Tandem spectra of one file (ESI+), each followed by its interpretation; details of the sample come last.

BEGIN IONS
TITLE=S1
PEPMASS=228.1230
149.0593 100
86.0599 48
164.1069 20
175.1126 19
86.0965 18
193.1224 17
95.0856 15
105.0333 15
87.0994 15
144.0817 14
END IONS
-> Ion formula probably C11H18NO4+. Estimated probability 0.74. Observed at 164 s.
Annotated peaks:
86.0599: C4H8NO+
86.0965: C5H12N+
95.0856: C7H11+
105.0333: C7H5O+
144.0817: C10H10N+
149.0593: C9H9O2+
164.1069: C10H14NO+
Candidates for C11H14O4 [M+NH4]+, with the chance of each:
2-(2-Hydroxyethoxy)ethyl benzoate, O=C(OCCOCCO)c1ccccc1: 29%
something else: 71%

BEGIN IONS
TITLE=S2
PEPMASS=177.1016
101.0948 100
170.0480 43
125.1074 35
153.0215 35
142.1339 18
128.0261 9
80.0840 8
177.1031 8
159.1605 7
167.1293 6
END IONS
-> By mass alone: 142.1339 C7H16N3+, 125.1074 C7H13N2+. Observed at 183 s.

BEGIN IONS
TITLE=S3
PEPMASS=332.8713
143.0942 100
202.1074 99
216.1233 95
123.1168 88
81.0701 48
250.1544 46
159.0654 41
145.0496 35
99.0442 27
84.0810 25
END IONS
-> By mass alone: 123.1168 C9H15+, 99.0442 C5H7O2+, 84.0810 C5H10N+, 81.0701 C6H9+. Observed at 175 s.

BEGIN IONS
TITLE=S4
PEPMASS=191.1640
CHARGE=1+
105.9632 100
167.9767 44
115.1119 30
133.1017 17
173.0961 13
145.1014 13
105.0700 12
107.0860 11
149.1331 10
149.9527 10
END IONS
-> By mass alone: 115.1119 C7H15O+. Observed at 195 s.

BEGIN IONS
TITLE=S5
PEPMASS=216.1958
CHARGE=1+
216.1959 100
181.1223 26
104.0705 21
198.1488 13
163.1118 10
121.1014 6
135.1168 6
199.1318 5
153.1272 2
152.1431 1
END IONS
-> Composition C12H26NO2+; not identified further. Observed at 166 s.

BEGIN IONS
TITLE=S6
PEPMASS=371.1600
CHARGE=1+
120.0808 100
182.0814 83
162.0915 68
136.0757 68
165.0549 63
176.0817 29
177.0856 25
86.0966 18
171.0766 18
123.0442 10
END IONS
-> Tentatively CC(=O)NC(Cc1ccccc1)C(=O)NC(Cc1ccc(O)cc1)C(=O)O or a related isomer (C20H22N2O5, [M+H]+). Class: Carboxylic acids and derivatives. Estimated probability 0.67. Observed at 153 s.
Annotated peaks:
86.0966: C5H12N+
120.0808: C8H10N+
123.0442: C7H7O2+
136.0757: C8H10NO+
162.0915: C10H12NO+
165.0549: C9H9O3+
171.0766: C7H11N2O3+
182.0814: C9H12NO3+
Candidates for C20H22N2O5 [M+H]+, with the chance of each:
CC(=O)NC(Cc1ccccc1)C(=O)NC(Cc1ccc(O)cc1)C(=O)O: 67%
something else: 33%

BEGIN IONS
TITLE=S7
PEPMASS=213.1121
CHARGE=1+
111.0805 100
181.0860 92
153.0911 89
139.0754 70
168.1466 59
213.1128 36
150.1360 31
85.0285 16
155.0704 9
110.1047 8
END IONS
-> Likely formula C11H16O4 ([M+H]+, ion C11H17O4+). Estimated probability 0.83. Observed at 177 s.
Annotated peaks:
85.0285: C4H5O2+
111.0805: C7H11O+
139.0754: C8H11O2+
153.0911: C9H13O2+
155.0704: C8H11O3+
181.0860: C10H13O3+
213.1128: precursor

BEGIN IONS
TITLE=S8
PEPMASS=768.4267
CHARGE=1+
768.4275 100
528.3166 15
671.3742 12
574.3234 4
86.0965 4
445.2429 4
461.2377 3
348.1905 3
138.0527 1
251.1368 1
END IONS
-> By mass alone: 86.0965 C5H12N+. Observed at 176 s.

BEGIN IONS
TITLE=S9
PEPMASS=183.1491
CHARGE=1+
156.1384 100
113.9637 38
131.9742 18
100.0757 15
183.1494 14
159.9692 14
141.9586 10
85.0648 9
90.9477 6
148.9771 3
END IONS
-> Likely formula C10H18N2O ([M+H]+, ion C10H19N2O+). A better scan would help confirm this. Estimated probability 0.89. Observed at 163 s.
Annotated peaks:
85.0648: C5H9O+
100.0757: C5H10NO+
156.1384: C9H18NO+
183.1494: precursor

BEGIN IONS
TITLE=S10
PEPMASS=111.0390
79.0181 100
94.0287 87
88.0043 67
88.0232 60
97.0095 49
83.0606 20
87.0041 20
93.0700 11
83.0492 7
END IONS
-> Unknown. Observed at 152 s.

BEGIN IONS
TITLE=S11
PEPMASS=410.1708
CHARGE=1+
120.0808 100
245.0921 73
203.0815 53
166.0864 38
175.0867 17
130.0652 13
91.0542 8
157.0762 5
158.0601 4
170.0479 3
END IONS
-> Likely formula C22H23N3O5 ([M+H]+, ion C22H24N3O5+). Class: Carboxylic acids and derivatives. Estimated probability 0.81. Observed at 168 s.
Annotated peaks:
91.0542: C7H7+
120.0808: C8H10N+
130.0652: C9H8N+
157.0762: C10H9N2+
166.0864: C9H12NO2+
175.0867: C10H11N2O+
203.0815: C11H11N2O2+
245.0921: C13H13N2O3+
Candidates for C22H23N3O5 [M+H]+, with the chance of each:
O=C(CC1NC(=O)C(Cc2ccccc2)NC1=O)NC(Cc1ccccc1)C(=O)O (in silico): 17%
something else: 83%

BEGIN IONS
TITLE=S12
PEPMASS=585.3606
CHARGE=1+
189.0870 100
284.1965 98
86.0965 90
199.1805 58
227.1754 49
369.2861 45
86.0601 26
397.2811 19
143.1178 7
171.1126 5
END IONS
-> Ion formula probably C27H49N6O8+. Estimated probability 0.62. Observed at 150 s.
Annotated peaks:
86.0601: C4H8NO+
86.0965: C5H12N+
143.1178: C7H15N2O+
171.1126: C8H15N2O2+
189.0870: C7H13N2O4+
199.1805: C11H23N2O+
227.1754: C12H23N2O2+
284.1965: C14H26N3O3+
369.2861: C19H37N4O3+

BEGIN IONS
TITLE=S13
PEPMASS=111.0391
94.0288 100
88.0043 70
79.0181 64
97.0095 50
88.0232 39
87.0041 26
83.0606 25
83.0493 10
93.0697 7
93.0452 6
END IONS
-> Unknown. Observed at 172 s.

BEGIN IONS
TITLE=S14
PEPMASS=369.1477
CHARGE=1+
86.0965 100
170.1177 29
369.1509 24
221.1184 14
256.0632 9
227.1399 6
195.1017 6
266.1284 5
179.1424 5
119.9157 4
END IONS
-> By mass alone: 170.1177 C9H16NO2+, 86.0965 C5H12N+. Formula candidates: C17H25N2O5S+ (94% of fragment height). Observed at 186 s.

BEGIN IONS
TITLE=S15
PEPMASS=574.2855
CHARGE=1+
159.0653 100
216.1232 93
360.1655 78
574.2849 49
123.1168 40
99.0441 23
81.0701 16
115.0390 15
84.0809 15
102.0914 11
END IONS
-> Ion formula probably C27H44NO12+. Estimated probability 0.78. Observed at 173 s.
Annotated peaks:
81.0701: C6H9+
84.0809: C5H10N+
99.0441: C5H7O2+
102.0914: C5H12NO+
115.0390: C5H7O3+
123.1168: C9H15+
159.0653: C7H11O4+
216.1232: C10H18NO4+
360.1655: C16H26NO8+
574.2849: precursor

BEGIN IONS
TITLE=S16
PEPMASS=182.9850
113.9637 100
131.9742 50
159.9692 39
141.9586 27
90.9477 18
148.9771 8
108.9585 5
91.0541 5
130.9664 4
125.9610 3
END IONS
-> Reads as inorganic or metal-containing ion. Estimated probability 0.80. Observed at 159 s.

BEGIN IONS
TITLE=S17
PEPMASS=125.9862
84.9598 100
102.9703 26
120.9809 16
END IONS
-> Reads as calcium adduct ion (CaC3H4NO2+). Estimated probability 0.65. Observed at 151 s.

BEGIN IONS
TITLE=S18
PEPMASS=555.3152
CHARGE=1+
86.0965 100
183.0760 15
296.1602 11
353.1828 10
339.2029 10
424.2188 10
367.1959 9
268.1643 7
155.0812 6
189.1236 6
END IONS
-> Likely formula C25H42N6O8 ([M+H]+, ion C25H43N6O8+). Estimated probability 0.72. Observed at 157 s.
Annotated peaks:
86.0965: C5H12N+
155.0812: C7H11N2O2+
183.0760: C8H11N2O3+
189.1236: C8H17N2O3+
296.1602: C14H22N3O4+
353.1828: C16H25N4O5+
367.1959: C17H27N4O5+
424.2188: C19H30N5O6+

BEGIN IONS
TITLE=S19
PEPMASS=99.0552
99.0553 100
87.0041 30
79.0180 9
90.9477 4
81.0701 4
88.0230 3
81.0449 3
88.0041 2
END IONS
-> Composition C4H7N2O+; not identified further. A better scan would help confirm this. Observed at 158 s.

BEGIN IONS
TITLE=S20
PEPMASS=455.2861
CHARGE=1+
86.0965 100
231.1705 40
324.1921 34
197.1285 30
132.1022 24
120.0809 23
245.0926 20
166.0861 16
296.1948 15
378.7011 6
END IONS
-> Likely formula C22H38N4O6 ([M+H]+, ion C22H39N4O6+). Estimated probability 0.74. Observed at 170 s.
Annotated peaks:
86.0965: C5H12N+
120.0809: C8H10N+
132.1022: C6H14NO2+
166.0861: C9H12NO2+
197.1285: C10H17N2O2+
231.1705: C11H23N2O3+
245.0926: C13H13N2O3+
324.1921: C16H26N3O4+

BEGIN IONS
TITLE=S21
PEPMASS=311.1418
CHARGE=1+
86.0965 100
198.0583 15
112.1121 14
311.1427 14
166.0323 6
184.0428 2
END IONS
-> Formula candidates: C15H23N2O3S+ (100% of fragment height). The first would be C15H22N2O3S as [M+H]+. Assuming C15H23N2O3S+: fragments: 198.0583 C9H12NO2S+, 166.0323 C8H8NOS+, 112.1121 C7H14N+, 86.0965 C5H12N+. Observed at 194 s.

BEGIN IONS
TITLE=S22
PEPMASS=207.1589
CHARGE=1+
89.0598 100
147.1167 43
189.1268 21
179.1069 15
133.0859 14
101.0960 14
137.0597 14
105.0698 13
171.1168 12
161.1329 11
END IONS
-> Likely Triethylene glycol monobutyl ether, CCCCOCCOCCOCCO or a close isomer (C10H22O4, [M+H]+). Class: Organooxygen compounds. Estimated probability 0.80. Observed at 156 s.
Annotated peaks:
89.0598: C4H9O2+
101.0960: C6H13O+
105.0698: C8H9+
133.0859: C6H13O3+
Candidates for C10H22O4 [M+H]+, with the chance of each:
Triethylene glycol monobutyl ether, CCCCOCCOCCOCCO: 48%
something else: 52%

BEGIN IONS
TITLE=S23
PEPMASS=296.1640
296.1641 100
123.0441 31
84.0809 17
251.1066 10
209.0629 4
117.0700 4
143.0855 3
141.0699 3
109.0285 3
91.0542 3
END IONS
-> [M+H]+ of C19H21NO2; best candidate, uncertain: 2-hydroxydoxepin, CN(C)CCC=C1c2ccccc2COc2ccc(O)cc21. Class: Benzoxepines. Estimated probability 0.67. Observed at 152 s.
Annotated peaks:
84.0809: C5H10N+
91.0542: C7H7+
109.0285: C6H5O2+
117.0700: C9H9+
123.0441: C7H7O2+
141.0699: C11H9+
143.0855: C11H11+
251.1066: C17H15O2+
296.1641: precursor
Candidates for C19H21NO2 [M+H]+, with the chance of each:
2-hydroxydoxepin, CN(C)CCC=C1c2ccccc2COc2ccc(O)cc21: 67%
CN(C)CCC=C1c2ccccc2COc2c(O)cccc21: 7%
something else: 26%

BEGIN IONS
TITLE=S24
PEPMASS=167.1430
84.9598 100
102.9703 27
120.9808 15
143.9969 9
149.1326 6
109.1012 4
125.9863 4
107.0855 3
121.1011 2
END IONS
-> Composition C11H19O+; not identified further. A better scan would help confirm this. Much of the strong signal is not assigned to this ion. Observed at 178 s.

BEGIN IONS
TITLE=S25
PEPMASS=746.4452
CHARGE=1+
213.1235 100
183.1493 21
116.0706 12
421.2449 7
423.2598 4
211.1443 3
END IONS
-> Ion formula probably C37H60N7O9+. Estimated probability 0.57. Observed at 176 s.
Annotated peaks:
116.0706: C5H10NO2+
183.1493: C10H19N2O+
213.1235: C10H17N2O3+

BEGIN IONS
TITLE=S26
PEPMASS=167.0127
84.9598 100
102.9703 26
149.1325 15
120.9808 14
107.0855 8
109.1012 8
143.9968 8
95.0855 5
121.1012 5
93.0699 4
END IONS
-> Reads as calcium adduct ion (CaC5H7N2O2+). Estimated probability 0.52. Observed at 178 s.

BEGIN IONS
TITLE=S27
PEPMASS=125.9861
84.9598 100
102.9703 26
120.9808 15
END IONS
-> Reads as calcium adduct ion (CaC3H4NO2+). Estimated probability 0.65. Observed at 193 s.

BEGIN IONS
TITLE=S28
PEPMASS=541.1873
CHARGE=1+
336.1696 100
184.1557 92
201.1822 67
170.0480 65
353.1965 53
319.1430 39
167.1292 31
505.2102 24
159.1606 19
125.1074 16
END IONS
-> Precursor loses HCl to 505.2102. By mass alone: 159.1606 C7H19N4+, 125.1074 C7H13N2+. Observed at 184 s.

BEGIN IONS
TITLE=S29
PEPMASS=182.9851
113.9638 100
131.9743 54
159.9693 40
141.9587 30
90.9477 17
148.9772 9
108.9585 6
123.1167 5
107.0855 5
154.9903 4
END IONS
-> Reads as inorganic or metal-containing ion. Estimated probability 0.80. Observed at 197 s.

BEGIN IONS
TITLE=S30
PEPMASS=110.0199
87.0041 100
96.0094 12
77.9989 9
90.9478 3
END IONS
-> Reads as magnesium adduct ion (MgC2H4N3O+). Estimated probability 0.92. Observed at 183 s.

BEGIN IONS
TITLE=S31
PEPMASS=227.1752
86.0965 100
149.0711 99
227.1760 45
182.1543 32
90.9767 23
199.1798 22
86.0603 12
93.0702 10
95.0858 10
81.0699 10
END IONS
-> Likely formula C12H22N2O2 ([M+H]+, ion C12H23N2O2+). Class: Carboxylic acids and derivatives. Estimated probability 0.83. Observed at 169 s.
Annotated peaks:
81.0699: C6H9+
86.0603: C4H8NO+
86.0965: C5H12N+
93.0702: C7H9+
95.0858: C7H11+
182.1543: C11H20NO+
199.1798: C11H23N2O+
227.1760: precursor
Candidates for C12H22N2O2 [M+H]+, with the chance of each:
Cyclo(L-leucyl-leucyl), CC(C)CC1NC(=O)C(CC(C)C)NC1=O: 41%
Cyclo-(Leu-Ile), CCC(C)C1N=C(O)C(CC(C)C)N=C1O: 7%
cyclo(L-isoleucyl-isoleucyl), CCC(C)C1NC(=O)C(C(C)CC)NC1=O: 6%
something else: 46%

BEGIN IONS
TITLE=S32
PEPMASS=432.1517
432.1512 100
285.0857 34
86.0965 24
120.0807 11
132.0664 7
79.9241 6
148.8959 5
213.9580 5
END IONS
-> Likely formula C22H23N3O5 ([M+Na]+, ion C22H23N3NaO5+). Class: Carboxylic acids and derivatives. Another ion of the same compound would help confirm this. Estimated probability 0.75. Observed at 172 s.
Annotated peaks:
86.0965: C5H12N+
120.0807: C8H10N+
132.0664: C5H10NO3+
432.1512: precursor

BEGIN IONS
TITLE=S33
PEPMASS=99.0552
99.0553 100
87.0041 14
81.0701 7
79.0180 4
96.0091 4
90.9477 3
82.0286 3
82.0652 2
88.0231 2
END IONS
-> Ion formula probably C4H7N2O+. Observed at 178 s.

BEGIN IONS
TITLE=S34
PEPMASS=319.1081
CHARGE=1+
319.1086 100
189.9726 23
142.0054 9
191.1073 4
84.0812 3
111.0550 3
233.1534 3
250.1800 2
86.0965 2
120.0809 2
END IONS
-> By mass alone: 120.0809 C8H10N+, 111.0550 C5H7N2O+, 86.0965 C5H12N+, 84.0812 C5H10N+. Observed at 174 s.

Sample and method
Sample origin: Homo sapiens
Instrument: Q Exactive
Clinical group: no disease reported
Method: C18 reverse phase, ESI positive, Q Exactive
Material: tooth powder
Extract: methanol-water (1:1)
Data set: phase2 1000 teeth
Tags: Teeth, Stains
